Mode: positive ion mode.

{"id": "F1", "z": "1+", "precursor": 385.2600, "ions": [[293.2106, 49, "C18H29O3+"], [275.2002, 38, "C18H27O2+"], [173.1175, 29, "C9H17O3+"], [125.0962, 39], [109.1013, 59, "C8H13+"], [107.0855, 28, "C8H11+"], [99.0805, 34, "C6H11O+"], [97.1012, 31, "C7H13+"], [95.0856, 100, "C7H11+"], [93.0699, 26, "C7H9+"], [83.0857, 26, "C6H11+"], [81.0701, 27, "C6H9+"], [71.0859, 39, "C5H11+"], [67.0546, 38, "C5H7+"]]}
-> Tentative composition C21H37O6+. Confidence 0.74. RT 3.9 min.

{"id": "F2", "z": "1+", "precursor": 471.2553, "ions": [[245.0695, 44], [227.1279, 69, "C12H19O4+"], [189.1122, 41, "C9H17O4+"], [181.1224, 43, "C11H17O2+"], [163.1119, 64, "C11H15O+"], [145.1013, 40, "C11H13+"], [135.1169, 41], [125.0962, 100], [121.1012, 48], [111.0441, 39, "C6H7O2+"], [107.0856, 57, "C8H11+"], [97.1013, 79, "C7H13+"], [93.0700, 36, "C7H9+"], [81.0700, 41, "C6H9+"]]}
-> C24H39O9+; most likely C24H38O9 as [M+H]+. No structure assigned. Confidence 0.75. RT 3.9 min.

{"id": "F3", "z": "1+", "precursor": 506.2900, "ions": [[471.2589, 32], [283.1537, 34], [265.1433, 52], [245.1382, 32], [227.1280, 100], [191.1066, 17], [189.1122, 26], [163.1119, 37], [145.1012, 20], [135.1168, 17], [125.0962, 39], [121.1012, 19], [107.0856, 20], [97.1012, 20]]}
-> Candidate ion formulas, none certain: C31H40NO5+ (score 0.43, explains 94%); C28H44NO5S+ (score 0.21, explains 100%). Low-mass fragments fit 145.1012 C11H13+, 107.0856 C8H11+, 97.1012 C7H13+. RT 3.9 min.

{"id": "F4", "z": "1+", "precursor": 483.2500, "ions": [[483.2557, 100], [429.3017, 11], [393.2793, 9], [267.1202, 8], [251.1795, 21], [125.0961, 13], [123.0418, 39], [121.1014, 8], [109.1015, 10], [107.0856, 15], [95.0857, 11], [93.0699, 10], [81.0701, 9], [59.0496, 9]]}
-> Low-mass fragments fit 109.1015 C8H13+, 107.0856 C8H11+, 95.0857 C7H11+, 93.0699 C7H9+, 81.0701 C6H9+, 59.0496 C3H7O+. RT 3.9 min.

{"id": "F5", "z": "1+", "precursor": 464.2855, "ions": [[429.2482, 100, "C22H37O8+"], [411.2383, 28, "C22H35O7+"], [259.1537, 31, "C13H23O5+"], [245.1382, 45, "C12H21O5+"], [227.1278, 53, "C12H19O4+"], [189.1121, 70, "C9H17O4+"], [139.1118, 31, "C9H15O+"], [125.0961, 79], [121.1012, 22], [107.0855, 33, "C8H11+"], [97.1012, 41, "C7H13+"], [93.0699, 21, "C7H9+"], [81.0701, 20, "C6H9+"], [71.0495, 20, "C4H7O+"]]}
-> Tentative composition C22H42NO9+. RT 3.9 min.

{"id": "F6", "z": "1+", "precursor": 478.3016, "ions": [[443.2645, 23, "C23H39O8+"], [425.2539, 14, "C23H37O7+"], [283.1537, 11], [227.1280, 21, "C12H19O4+"], [217.1434, 17, "C11H21O4+"], [191.1067, 14, "C12H15O2+"], [181.1224, 14, "C11H17O2+"], [163.1120, 15, "C11H15O+"], [125.0963, 15], [107.0856, 11, "C8H11+"], [97.1013, 9, "C7H13+"], [83.0493, 13, "C5H7O+"], [59.0497, 100, "C3H7O+"], [55.0548, 9, "C4H7+"]]}
-> C23H44NO9+; most likely C23H40O9 as [M+NH4]+. No structure assigned. Confidence 0.78. RT 3.9 min.

{"id": "F7", "z": "1+", "precursor": 347.2434, "ions": [[293.2107, 100, "C18H29O3+"], [275.2001, 44, "C18H27O2+"], [173.1176, 75, "C9H17O3+"], [155.1068, 41, "C9H15O2+"], [139.1118, 38, "C9H15O+"], [125.0962, 48], [121.1012, 53], [113.0962, 36, "C7H13O+"], [109.1012, 66, "C8H13+"], [107.0855, 42, "C8H11+"], [95.0856, 77, "C7H11+"], [93.0699, 40, "C7H9+"], [81.0701, 54, "C6H9+"], [67.0546, 40, "C5H7+"]]}
-> A weak lead: FA 18:1;O4, C18H34O6, [M+H]+. Confidence 0.51. RT 3.9 min.

{"id": "F8", "z": "1+", "precursor": 455.2246, "ions": [[455.2254, 100, "C21H36NaO9+ precursor"], [267.1201, 18, "C12H20NaO5+"], [245.1383, 5, "C12H21O5+"], [211.0943, 24, "C9H16NaO4+"], [189.1122, 6, "C9H17O4+"], [171.1022, 2, "C9H15O3+"], [125.0962, 7], [109.1013, 1, "C8H13+"], [107.0856, 2, "C8H11+"], [97.1013, 3, "C7H13+"], [83.0856, 1, "C6H11+"]]}
-> Tentative composition C21H36NaO9+. RT 3.9 min.

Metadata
Organism or sample type: Homo sapiens
Instrument: Q Exactive
Sample: clinical group: healthy; material: feces; method: C18 positive ESI, Q Exactive; extract: ethanol-water (9:1)
Data set: Amerindians UrbanizationGradient
MassIVE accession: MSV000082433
